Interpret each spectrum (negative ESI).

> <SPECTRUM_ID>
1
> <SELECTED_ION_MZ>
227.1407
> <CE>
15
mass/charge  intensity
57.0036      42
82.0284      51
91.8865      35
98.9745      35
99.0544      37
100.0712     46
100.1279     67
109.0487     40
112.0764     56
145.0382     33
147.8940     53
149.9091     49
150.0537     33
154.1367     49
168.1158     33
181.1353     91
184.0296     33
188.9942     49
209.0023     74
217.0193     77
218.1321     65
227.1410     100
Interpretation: Ion formula probably C11H19N2O3-. Some main peaks are unassigned, so the spectrum may be mixed. Retention 120 s.

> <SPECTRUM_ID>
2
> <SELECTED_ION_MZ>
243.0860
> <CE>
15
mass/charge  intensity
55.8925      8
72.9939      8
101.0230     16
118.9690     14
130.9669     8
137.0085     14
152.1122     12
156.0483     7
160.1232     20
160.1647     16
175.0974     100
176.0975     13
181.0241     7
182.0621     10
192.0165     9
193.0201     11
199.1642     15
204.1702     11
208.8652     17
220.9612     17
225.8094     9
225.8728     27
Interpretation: Ion formula probably C9H16NaO6-. Another ion of the same compound would help confirm this. Some main peaks are unassigned, so the spectrum may be mixed. Retention 249 s.

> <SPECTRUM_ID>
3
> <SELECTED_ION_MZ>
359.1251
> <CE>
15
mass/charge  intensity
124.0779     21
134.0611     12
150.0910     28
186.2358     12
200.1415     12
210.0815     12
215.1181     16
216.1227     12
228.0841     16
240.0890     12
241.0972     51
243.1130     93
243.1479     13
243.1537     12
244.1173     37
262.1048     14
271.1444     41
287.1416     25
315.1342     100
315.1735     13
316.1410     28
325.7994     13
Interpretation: Ion formula probably C18H19N2O6-. Retention 147 s.

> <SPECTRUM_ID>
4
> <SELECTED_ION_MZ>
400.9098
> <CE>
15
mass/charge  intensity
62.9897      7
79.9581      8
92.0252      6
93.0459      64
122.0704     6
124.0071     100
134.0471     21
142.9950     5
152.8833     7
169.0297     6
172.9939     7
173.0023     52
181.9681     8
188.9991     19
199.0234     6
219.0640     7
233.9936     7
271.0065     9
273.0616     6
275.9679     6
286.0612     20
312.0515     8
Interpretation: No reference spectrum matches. Formula: undetermined. Retention 41 s.

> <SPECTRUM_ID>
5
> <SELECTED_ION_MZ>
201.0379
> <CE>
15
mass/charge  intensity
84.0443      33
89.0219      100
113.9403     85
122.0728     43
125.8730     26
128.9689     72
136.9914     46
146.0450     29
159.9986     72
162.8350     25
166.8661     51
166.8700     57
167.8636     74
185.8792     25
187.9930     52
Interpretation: Ion formula probably C6H10NaO6-. Another ion of the same compound would help confirm this. Some main peaks are unassigned, so the spectrum may be mixed. Retention 54 s.

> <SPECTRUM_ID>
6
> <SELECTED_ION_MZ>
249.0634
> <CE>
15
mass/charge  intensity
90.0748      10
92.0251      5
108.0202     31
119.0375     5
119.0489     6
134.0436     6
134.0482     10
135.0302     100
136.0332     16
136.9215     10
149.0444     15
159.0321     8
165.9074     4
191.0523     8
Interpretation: Ion C10H9N4O4-, likely [M-H]- of C10H10N4O4; structure open. Retention 109 s.

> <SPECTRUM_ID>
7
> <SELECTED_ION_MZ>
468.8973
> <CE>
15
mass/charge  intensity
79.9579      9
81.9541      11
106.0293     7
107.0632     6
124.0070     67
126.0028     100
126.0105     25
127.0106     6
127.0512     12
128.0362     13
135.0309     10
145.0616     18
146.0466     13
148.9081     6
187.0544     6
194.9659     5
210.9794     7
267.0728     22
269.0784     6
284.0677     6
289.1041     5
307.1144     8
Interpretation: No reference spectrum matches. Formula: undetermined. Retention 42 s.

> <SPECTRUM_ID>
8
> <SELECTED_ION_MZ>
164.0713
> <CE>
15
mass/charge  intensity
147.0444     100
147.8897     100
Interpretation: Ion formula probably C9H10NO2-. A better scan would help confirm this. Retention 86 s.
Peak assignments: 147.0444 = C9H7O2-

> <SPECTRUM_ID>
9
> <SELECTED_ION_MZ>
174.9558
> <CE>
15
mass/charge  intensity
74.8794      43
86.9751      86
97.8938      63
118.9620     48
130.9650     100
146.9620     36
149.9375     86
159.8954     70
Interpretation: Reads as inorganic or metal-containing ion. A better scan would help confirm this. Retention 317 s.

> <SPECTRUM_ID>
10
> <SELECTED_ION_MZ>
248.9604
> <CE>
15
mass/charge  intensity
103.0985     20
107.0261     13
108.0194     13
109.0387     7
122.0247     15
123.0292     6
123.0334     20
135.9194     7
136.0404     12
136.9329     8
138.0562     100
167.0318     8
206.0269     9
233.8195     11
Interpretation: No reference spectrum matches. Formula: undetermined. The spectrum may be mixed. Retention 121 s.

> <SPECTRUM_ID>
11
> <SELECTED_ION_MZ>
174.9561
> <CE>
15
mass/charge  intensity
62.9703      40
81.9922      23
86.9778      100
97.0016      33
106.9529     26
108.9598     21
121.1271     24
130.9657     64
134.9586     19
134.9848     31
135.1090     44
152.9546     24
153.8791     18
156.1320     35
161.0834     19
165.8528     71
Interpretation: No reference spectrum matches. Formula: undetermined. Precursor loses CO2 to 130.9657. Retention 165 s.

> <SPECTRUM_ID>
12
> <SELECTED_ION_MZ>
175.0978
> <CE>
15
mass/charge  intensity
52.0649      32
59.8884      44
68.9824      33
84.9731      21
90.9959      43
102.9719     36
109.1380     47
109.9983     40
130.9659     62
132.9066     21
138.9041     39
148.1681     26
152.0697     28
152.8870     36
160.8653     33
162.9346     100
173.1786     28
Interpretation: Ion formula probably C8H15O4-. Some main peaks are unassigned, so the spectrum may be mixed. Retention 253 s.

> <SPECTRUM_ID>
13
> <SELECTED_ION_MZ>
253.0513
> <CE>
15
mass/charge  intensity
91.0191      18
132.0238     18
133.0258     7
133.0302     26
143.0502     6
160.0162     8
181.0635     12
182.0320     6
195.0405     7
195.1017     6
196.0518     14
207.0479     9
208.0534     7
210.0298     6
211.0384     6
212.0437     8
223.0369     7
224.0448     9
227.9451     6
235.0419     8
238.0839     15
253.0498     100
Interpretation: The ion is C15H9O4-. Retention 255 s.

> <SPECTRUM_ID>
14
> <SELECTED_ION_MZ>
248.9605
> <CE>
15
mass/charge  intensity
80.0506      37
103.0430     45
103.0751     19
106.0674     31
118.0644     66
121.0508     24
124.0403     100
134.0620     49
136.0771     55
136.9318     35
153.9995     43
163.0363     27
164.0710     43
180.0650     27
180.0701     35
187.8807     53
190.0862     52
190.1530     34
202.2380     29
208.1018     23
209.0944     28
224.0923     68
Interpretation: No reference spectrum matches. Formula: undetermined. Retention 344 s.

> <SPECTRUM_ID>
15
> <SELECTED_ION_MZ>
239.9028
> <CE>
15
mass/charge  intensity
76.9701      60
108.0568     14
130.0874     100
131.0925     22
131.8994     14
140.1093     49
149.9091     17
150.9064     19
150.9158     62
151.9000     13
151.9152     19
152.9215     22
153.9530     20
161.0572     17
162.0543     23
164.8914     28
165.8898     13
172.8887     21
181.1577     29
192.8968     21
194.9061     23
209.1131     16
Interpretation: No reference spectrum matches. Formula: undetermined. Retention 154 s.

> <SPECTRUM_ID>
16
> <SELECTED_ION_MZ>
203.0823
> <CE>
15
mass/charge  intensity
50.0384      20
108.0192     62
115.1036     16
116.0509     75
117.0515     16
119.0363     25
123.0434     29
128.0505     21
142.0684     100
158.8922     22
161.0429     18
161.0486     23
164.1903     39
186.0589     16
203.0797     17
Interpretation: Ion formula probably C11H11N2O2-. A better scan would help confirm this. Some main peaks are unassigned, so the spectrum may be mixed. Retention 112 s.

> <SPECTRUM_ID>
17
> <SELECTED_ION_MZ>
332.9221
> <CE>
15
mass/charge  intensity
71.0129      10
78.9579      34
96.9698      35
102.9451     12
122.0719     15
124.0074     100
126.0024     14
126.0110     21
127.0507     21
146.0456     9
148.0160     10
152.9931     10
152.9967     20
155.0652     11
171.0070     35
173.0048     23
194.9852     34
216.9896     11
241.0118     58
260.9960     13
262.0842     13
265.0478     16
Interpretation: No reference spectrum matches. Formula: undetermined. Retention 41 s.

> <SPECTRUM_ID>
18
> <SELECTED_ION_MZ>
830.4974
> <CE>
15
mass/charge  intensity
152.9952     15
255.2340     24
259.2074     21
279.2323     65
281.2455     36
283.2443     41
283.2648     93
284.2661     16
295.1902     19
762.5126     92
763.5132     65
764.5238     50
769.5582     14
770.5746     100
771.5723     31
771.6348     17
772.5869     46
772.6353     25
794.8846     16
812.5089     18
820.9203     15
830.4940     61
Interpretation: Ion formula probably C44H74NNaO10P-. Another ion of the same compound would help confirm this. The spectrum may be mixed. Retention 354 s.

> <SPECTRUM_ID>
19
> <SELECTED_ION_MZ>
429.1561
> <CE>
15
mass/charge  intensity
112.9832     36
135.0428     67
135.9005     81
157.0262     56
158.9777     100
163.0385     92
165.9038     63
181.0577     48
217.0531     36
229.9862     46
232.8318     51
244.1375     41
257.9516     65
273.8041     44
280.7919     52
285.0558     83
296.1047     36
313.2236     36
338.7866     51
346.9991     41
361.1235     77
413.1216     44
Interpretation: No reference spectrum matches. Formula: undetermined. Retention 119 s.

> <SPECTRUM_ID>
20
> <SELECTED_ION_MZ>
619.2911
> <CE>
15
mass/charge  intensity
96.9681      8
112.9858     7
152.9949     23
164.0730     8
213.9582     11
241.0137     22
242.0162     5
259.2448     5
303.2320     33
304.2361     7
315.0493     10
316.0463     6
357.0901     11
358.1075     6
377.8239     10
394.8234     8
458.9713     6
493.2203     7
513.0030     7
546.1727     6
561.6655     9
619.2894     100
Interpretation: Likely the lipid LPI 20:4 (C29H49O12P, [M-H]-). Retention 135 s.

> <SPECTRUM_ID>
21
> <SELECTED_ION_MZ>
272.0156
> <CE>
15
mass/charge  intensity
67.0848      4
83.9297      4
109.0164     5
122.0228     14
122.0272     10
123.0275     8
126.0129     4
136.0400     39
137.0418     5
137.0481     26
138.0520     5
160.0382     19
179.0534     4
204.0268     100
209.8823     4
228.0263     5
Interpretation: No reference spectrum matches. Formula candidates: C8H6N3O8- (score 0.33, explains 33%). Retention 125 s.

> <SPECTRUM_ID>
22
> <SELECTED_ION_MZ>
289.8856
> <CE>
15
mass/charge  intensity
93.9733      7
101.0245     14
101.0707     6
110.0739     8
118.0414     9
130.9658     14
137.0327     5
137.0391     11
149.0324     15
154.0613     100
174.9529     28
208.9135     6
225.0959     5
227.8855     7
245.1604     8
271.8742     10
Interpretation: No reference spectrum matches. Formula: undetermined. Retention 37 s.

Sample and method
Acquired on: Waters SYNAPT G2-S
